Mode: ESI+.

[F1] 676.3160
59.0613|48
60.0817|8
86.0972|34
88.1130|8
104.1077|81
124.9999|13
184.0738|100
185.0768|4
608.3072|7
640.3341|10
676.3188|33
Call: By mass alone: 104.1077 C5H14NO+, 88.1130 C5H14N+, 86.0972 C5H12N+, 60.0817 C3H10N+, 59.0613 C2H7N2+. RT 2.4 min.

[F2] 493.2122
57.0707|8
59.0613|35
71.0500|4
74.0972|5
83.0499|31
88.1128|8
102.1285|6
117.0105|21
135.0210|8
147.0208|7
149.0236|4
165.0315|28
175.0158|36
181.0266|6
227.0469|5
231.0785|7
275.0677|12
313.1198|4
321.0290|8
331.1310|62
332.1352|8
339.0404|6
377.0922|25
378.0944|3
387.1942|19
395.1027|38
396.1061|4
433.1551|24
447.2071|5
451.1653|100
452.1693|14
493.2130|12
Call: Ion formula probably C22H39O8P2+. Another ion of the same compound would help confirm this. Confidence 0.61. RT 2.4 min.
Peak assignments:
493.2130 = precursor
451.1653 = C19H33O8P2+ (loss of C3H6)
447.2071 = C21H37O6P2+ (loss of CH2O2)
433.1551 = C19H31O7P2+ (loss of C3H8O)
395.1027 = C15H25O8P2+ (loss of C7H14)
377.0922 = C15H23O7P2+
339.0404 = C11H17O8P2+
321.0290 = C11H15O7P2+
313.1198 = C15H22O5P+
231.0785 = C10H16O4P+
227.0469 = C10H12O4P+
181.0266 = C5H10O5P+
175.0158 = C6H8O4P+
165.0315 = C5H10O4P+
147.0208 = C5H8O3P+
135.0210 = C4H8O3P+
83.0499 = C5H7O+
71.0500 = C4H7O+
57.0707 = C4H9+

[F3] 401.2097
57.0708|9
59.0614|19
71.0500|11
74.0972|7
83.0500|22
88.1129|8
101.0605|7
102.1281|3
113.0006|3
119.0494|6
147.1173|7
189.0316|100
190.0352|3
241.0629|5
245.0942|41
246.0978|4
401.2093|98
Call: Ion formula probably C20H34O6P+. Confidence 0.61. RT 2.4 min.
Peak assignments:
401.2093 = precursor
245.0942 = C11H18O4P+
241.0629 = C11H14O4P+
189.0316 = C7H10O4P+
147.1173 = C11H15+
119.0494 = C8H7O+
101.0605 = C5H9O2+
83.0500 = C5H7O+
71.0500 = C4H7O+
57.0708 = C4H9+

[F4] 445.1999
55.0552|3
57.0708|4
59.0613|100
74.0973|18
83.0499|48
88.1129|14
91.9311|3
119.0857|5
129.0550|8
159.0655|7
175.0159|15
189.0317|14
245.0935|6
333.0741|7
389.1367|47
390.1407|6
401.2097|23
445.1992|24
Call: Mass differences fit CO2 to 401.2097. By mass alone: 88.1129 C5H14N+, 74.0973 C4H12N+, 59.0613 C2H7N2+. RT 2.4 min.

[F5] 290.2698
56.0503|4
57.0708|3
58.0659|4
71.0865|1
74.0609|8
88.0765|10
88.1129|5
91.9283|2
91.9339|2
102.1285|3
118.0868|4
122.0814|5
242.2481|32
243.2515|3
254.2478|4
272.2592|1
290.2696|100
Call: Likely formula C16H35NO3 ([M+H]+, ion C16H36NO3+). Class: Organonitrogen compounds. Confidence 0.88. RT 2.5 min.
Possible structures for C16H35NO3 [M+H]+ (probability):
0.49 N,N-bis(2-hydroxyethyl)dodecan-1-amine oxide, CCCCCCCCCCCC[N+]([O-])(CCO)CCO
0.51 not listed
Peak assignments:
290.2696 = precursor
254.2478 = C16H32NO+ (loss of 2 H2O)
242.2481 = C15H32NO+ (loss of CH4O2)
122.0814 = C4H12NO3+
118.0868 = C5H12NO2+
102.1285 = C6H16N+
88.1129 = C5H14N+
88.0765 = C4H10NO+
74.0609 = C3H8NO+
71.0865 = C5H11+
58.0659 = C3H8N+
57.0708 = C4H9+
56.0503 = C3H6N+

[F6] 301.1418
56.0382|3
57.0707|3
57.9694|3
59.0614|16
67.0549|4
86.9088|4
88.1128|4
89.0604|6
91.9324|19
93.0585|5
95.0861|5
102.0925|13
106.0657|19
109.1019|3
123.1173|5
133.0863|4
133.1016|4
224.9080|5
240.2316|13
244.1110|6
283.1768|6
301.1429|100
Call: By mass alone: 133.1016 C10H13+, 123.1173 C9H15+, 109.1019 C8H13+, 106.0657 C7H8N+, 95.0861 C7H11+, 89.0604 C4H9O2+, 88.1128 C5H14N+, 67.0549 C5H7+, 59.0614 C2H7N2+, 57.0707 C4H9+. RT 2.4 min.

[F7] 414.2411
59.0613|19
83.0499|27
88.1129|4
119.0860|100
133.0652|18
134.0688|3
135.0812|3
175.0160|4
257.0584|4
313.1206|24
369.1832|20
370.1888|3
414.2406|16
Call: Mass differences fit C2H7N to 369.1832. By mass alone: 119.0860 C9H11+, 59.0613 C2H7N2+. RT 2.4 min.

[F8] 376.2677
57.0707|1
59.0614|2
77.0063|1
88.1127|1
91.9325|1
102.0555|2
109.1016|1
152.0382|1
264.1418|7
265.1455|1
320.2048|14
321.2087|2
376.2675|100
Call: Ion formula C17H39NNaO6+; adduct and structure open. Another ion of the same compound would help confirm this. RT 2.4 min.

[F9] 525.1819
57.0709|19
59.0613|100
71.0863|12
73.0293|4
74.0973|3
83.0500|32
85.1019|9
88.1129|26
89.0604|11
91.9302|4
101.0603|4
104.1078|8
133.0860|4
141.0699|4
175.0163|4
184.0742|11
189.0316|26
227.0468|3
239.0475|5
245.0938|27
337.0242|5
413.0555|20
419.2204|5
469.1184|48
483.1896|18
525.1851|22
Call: Ranked ion formulas (unconfirmed): C26H29N4O6S+, score 0.09. By mass alone: 104.1078 C5H14NO+, 89.0604 C4H9O2+, 88.1129 C5H14N+, 85.1019 C6H13+, 71.0863 C5H11+, 59.0613 C2H7N2+, 57.0709 C4H9+. RT 2.4 min.

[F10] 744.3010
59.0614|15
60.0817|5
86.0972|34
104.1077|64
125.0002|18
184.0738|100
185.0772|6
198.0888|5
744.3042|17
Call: By mass alone: 104.1077 C5H14NO+, 86.0972 C5H12N+, 60.0817 C3H10N+, 59.0614 C2H7N2+. RT 2.5 min.

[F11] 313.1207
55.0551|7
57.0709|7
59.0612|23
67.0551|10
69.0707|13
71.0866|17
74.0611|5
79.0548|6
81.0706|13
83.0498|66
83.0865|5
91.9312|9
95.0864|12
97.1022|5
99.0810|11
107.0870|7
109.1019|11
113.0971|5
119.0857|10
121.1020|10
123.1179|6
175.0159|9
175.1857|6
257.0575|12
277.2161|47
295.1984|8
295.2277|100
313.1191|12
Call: Ion formula probably C14H21N2O4S+. This spectrum alone may not be enough to confirm it. Confidence 0.61. RT 2.4 min.
Possible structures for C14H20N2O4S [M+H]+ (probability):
0.40 Methionyl-tyrosine, CSCCC(N)C(=O)NC(Cc1ccc(O)cc1)C(=O)O
0.60 not listed
Peak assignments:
123.1179 = C9H15+
121.1020 = C9H13+
119.0857 = C9H11+
113.0971 = C7H13O+
109.1019 = C8H13+
107.0870 = C8H11+
99.0810 = C6H11O+
97.1022 = C7H13+
95.0864 = C7H11+
83.0865 = C6H11+
83.0498 = C5H7O+
81.0706 = C6H9+
79.0548 = C6H7+
74.0611 = C3H8NO+
71.0866 = C5H11+
69.0707 = C5H9+
67.0551 = C5H7+
59.0612 = C2H7N2+
57.0709 = C4H9+
55.0551 = C4H7+

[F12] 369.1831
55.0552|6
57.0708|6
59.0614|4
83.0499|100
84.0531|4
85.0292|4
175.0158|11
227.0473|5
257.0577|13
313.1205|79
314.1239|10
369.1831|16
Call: Ion formula probably C21H25N2O4+. This scan alone may not settle the call. Confidence 0.70. RT 2.4 min.
Peak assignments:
369.1831 = precursor
313.1205 = C17H17N2O4+ (loss of C4H8)
257.0577 = C13H9N2O4+
227.0473 = C12H7N2O3+
85.0292 = C4H5O2+
83.0499 = C5H7O+
57.0708 = C4H9+
55.0552 = C4H7+

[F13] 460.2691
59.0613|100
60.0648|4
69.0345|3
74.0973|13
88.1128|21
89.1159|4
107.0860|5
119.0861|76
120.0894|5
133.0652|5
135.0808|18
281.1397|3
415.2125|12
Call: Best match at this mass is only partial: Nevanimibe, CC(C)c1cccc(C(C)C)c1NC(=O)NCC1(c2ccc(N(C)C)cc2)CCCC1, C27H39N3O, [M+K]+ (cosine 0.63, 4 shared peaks). Mass differences fit C2H7N to 415.2125. By mass alone: 119.0861 C9H11+, 88.1128 C5H14N+, 74.0973 C4H12N+, 59.0613 C2H7N2+. RT 2.4 min.

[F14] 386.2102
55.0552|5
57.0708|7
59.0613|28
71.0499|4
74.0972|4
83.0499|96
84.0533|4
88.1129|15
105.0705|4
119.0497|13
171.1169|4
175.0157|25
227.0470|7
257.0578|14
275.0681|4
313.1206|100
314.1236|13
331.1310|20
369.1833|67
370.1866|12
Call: Ion formula probably C19H33NO5P+. Confidence 0.64. RT 2.4 min.
Peak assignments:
369.1833 = C19H30O5P+ (loss of NH3)
313.1206 = C15H22O5P+ (loss of C4H11N)
257.0578 = C11H14O5P+
227.0470 = C10H12O4P+
175.0157 = C6H8O4P+
171.1169 = C13H15+
119.0497 = C8H7O+
105.0705 = C8H9+
83.0499 = C5H7O+
57.0708 = C4H9+
55.0552 = C4H7+

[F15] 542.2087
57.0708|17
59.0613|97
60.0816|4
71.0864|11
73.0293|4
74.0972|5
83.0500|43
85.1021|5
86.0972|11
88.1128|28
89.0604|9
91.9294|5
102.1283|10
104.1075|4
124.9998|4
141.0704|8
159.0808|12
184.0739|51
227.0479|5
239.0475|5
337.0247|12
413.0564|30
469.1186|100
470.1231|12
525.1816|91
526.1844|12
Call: Ion formula probably C25H38NO8P2+. Confidence 0.58. RT 2.4 min.
Peak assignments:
525.1816 = C25H35O8P2+ (loss of NH3)
469.1186 = C21H27O8P2+ (loss of C4H11N)
413.0564 = C17H19O8P2+
337.0247 = C11H15O8P2+
227.0479 = C10H12O4P+
159.0808 = C11H11O+
141.0704 = C11H9+
89.0604 = C4H9O2+
85.1021 = C6H13+
83.0500 = C5H7O+
73.0293 = C3H5O2+
71.0864 = C5H11+
57.0708 = C4H9+

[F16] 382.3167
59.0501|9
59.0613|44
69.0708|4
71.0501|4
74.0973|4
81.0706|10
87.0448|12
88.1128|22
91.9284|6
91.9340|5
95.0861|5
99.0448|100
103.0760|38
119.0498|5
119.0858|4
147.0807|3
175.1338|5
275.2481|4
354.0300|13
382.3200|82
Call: Ranked ion formulas (unconfirmed): C20H40N5O2+, score 0.09. By mass alone: 88.1128 C5H14N+, 87.0448 C4H7O2+, 81.0706 C6H9+, 59.0613 C2H7N2+, 59.0501 C3H7O+. RT 2.4 min.

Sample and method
Source: Homo sapiens
MS platform: Q-Exactive
Preparation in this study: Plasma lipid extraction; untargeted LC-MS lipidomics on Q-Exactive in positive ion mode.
Clinical group: normal control
Material: plasma
Method: positive mode LC-MS, Q-Exactive
Dataset: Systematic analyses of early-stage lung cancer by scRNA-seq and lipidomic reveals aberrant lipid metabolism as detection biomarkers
